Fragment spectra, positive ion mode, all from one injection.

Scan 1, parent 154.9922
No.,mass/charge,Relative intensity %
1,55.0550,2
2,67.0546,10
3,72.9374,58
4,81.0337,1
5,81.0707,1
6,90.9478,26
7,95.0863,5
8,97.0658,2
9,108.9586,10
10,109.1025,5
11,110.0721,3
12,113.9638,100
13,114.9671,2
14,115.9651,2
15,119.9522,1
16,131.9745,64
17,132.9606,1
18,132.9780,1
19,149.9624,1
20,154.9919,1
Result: Likely inorganic or metal-containing ion. Confidence 0.80. Retention 3.9 min.

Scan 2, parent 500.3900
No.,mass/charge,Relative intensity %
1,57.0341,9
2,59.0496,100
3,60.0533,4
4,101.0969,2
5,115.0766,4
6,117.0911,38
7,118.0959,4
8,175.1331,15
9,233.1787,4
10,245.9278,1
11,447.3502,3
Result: Low-mass fragments fit 59.0496 C3H7O+, 57.0341 C3H5O+. Retention 4.0 min.

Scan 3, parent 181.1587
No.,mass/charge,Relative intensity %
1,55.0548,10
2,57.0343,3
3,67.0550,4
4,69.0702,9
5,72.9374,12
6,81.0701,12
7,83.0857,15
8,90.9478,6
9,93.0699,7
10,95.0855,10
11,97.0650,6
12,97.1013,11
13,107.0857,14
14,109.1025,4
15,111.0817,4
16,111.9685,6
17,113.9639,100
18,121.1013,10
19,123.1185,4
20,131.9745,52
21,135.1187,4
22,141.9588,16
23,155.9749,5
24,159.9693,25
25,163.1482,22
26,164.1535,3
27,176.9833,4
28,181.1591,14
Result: Ion formula C12H21O+; adduct and structure open. Some main peaks are unassigned, so the spectrum may be mixed. Retention 4.1 min.

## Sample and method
Source: Mus musculus
Acquired on: Q-Exactive
Preparation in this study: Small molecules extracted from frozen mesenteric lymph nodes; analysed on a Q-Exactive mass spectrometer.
Study design: Mesenteric lymph node metabolites from male LDLR knockout mice on a high-fat diet, exposed either to room air or to IHH in a chamber for 4, 6 or 8 weeks. The design compares exposed mice with air controls.
Sample metadata: material: mesenteric lymph node; medium: high-fat diet; genotype: LDLR knockout
Project: Mouse Mesenteric Lymph Node Metabolites
Keywords: Mouse, Lymph Node
Accession: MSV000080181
